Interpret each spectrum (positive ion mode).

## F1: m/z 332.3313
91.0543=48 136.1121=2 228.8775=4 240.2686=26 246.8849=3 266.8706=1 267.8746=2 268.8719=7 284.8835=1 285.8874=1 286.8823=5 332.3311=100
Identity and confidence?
Tentatively Benzyl-dimethyl-tetradecylammonium, CCCCCCCCCCCCCC[N+](C)(C)Cc1ccccc1 or a related isomer (C23H42N, [M]+). Likely class: Benzene and substituted derivatives. A better scan would help confirm this. Confidence 0.56. RT 7.7 min.
Chance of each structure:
- Benzyl-dimethyl-tetradecylammonium, CCCCCCCCCCCCCC[N+](C)(C)Cc1ccccc1 as [M]+: 0.56
- Piptamine(antibiotic), CCCCCCCCCCCCCCCN(C)Cc1ccccc1 as [M+H]+: 0.04
- N-benzylhexadecan-1-amine, CCCCCCCCCCCCCCCCNCc1ccccc1 as [M+H]+: 0.03
- not listed: 0.37
Peak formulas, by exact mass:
- m/z 332.3311 precursor
- m/z 240.2686 C16H34N+ loss of C7H8
- m/z 136.1121 C9H14N+
- m/z 91.0543 C7H7+

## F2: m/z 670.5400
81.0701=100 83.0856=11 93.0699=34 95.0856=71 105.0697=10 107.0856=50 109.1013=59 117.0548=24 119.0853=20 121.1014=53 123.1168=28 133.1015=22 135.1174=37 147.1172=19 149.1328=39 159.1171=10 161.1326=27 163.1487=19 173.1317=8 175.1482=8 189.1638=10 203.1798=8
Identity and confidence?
[M+NH4]+ of C42H68O5, probably CC(=O)OCC(COCC=C(C)CCC=C(C)CCC=C(C)CCC=C(C)CCC=C(C)CCC=C(C)CCC=C(C)C)OC(C)=O. Likely class: Prenol lipids. Confidence 0.75. RT 7.5 min.
Chance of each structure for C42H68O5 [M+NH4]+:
- CC(=O)OCC(COCC=C(C)CCC=C(C)CCC=C(C)CCC=C(C)CCC=C(C)CCC=C(C)CCC=C(C)C)OC(C)=O: 0.75
- not listed: 0.25
Peak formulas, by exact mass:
- m/z 203.1798 C15H23+
- m/z 189.1638 C14H21+
- m/z 175.1482 C13H19+
- m/z 173.1317 C13H17+
- m/z 163.1487 C12H19+
- m/z 161.1326 C12H17+
- m/z 159.1171 C12H15+
- m/z 149.1328 C11H17+
- m/z 147.1172 C11H15+
- m/z 135.1174 C10H15+
- m/z 133.1015 C10H13+
- m/z 123.1168 C9H15+
- m/z 121.1014 C9H13+
- m/z 119.0853 C9H11+
- m/z 117.0548 C5H9O3+
- m/z 109.1013 C8H13+
- m/z 107.0856 C8H11+
- m/z 105.0697 C8H9+
- m/z 95.0856 C7H11+
- m/z 93.0699 C7H9+
- m/z 83.0856 C6H11+
- m/z 81.0701 C6H9+

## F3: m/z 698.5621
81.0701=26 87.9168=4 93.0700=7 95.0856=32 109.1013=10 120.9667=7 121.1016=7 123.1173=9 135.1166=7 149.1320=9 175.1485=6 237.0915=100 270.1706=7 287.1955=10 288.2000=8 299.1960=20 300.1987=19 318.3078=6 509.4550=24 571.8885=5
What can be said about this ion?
Low-mass fragments fit 149.1320 C11H17+, 135.1166 C10H15+, 123.1173 C9H15+, 121.1016 C9H13+, 109.1013 C8H13+, 95.0856 C7H11+, 93.0700 C7H9+, 81.0701 C6H9+. RT 7.1 min.

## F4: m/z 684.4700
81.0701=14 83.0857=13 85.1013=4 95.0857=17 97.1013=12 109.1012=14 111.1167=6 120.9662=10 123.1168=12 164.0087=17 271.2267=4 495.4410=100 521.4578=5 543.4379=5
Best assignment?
Low-mass fragments fit 123.1168 C9H15+, 111.1167 C8H15+, 109.1012 C8H13+, 97.1013 C7H13+, 95.0857 C7H11+, 83.0857 C6H11+, 81.0701 C6H9+. Ranked ion formulas (unconfirmed): C36H67N3O7P+ (94% of fragment height). RT 7.7 min.

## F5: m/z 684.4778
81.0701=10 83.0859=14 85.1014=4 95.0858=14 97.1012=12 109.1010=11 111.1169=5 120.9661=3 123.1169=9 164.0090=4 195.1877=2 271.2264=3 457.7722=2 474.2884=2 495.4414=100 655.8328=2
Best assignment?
Ion C34H71NO10P+, likely [M+NH4]+ of C34H67O10P; structure open. Confidence 0.74. RT 7.7 min.
Peak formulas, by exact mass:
- m/z 495.4414 C31H59O4+
- m/z 123.1169 C9H15+
- m/z 111.1169 C8H15+
- m/z 109.1010 C8H13+
- m/z 97.1012 C7H13+
- m/z 95.0858 C7H11+
- m/z 83.0859 C6H11+
- m/z 81.0701 C6H9+

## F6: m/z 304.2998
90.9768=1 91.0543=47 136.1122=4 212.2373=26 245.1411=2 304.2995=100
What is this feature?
Ion C21H38N+, likely [M]+ of C21H38N; structure open. Confidence 0.87. RT 7.7 min.
Chance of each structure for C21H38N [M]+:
- Benzododecinium, CCCCCCCCCCCC[N+](C)(C)Cc1ccccc1: 0.30
- benzyl-dodecan-2-yl-dimethylazanium, CCCCCCCCCCC(C)[N+](C)(C)Cc1ccccc1: 0.05
- not listed: 0.65
Peak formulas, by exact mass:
- m/z 304.2995 precursor
- m/z 212.2373 C14H30N+ loss of C7H8
- m/z 136.1122 C9H14N+
- m/z 91.0543 C7H7+

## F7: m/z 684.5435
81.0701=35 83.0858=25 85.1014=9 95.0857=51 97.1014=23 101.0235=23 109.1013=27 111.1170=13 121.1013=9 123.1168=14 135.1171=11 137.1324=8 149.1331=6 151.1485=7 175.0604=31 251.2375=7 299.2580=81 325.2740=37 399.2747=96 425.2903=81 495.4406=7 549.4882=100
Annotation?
Best ion formula, uncertain: C39H74NO8+. RT 7.4 min.
Peak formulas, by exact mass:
- m/z 549.4882 C35H65O4+
- m/z 495.4406 C31H59O4+
- m/z 425.2903 C24H41O6+
- m/z 399.2747 C22H39O6+
- m/z 325.2740 C20H37O3+
- m/z 299.2580 C18H35O3+
- m/z 251.2375 C17H31O+
- m/z 175.0604 C7H11O5+
- m/z 151.1485 C11H19+
- m/z 149.1331 C11H17+
- m/z 137.1324 C10H17+
- m/z 135.1171 C10H15+
- m/z 123.1168 C9H15+
- m/z 121.1013 C9H13+
- m/z 111.1170 C8H15+
- m/z 109.1013 C8H13+
- m/z 101.0235 C4H5O3+
- m/z 97.1014 C7H13+
- m/z 95.0857 C7H11+
- m/z 85.1014 C6H13+
- m/z 83.0858 C6H11+
- m/z 81.0701 C6H9+

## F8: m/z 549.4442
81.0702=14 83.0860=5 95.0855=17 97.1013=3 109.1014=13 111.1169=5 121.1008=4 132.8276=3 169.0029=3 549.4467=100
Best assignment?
Low-mass fragments fit 121.1008 C9H13+, 111.1169 C8H15+, 109.1014 C8H13+, 97.1013 C7H13+, 95.0855 C7H11+, 83.0860 C6H11+, 81.0702 C6H9+. Ranked ion formulas (unconfirmed): C34H62O3P+ (85% of fragment height); C36H57N2O2+ (85% of fragment height); C41H57+ (85% of fragment height). RT 7.7 min.

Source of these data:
Source: Bacillus cereus
Instrument: Q Exactive
Preparation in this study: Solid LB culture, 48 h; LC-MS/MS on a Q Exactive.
Medium: LB agar
Time: 48 h
Genotype: tasA mutant
Strain: AH187
Data set: Baccereus
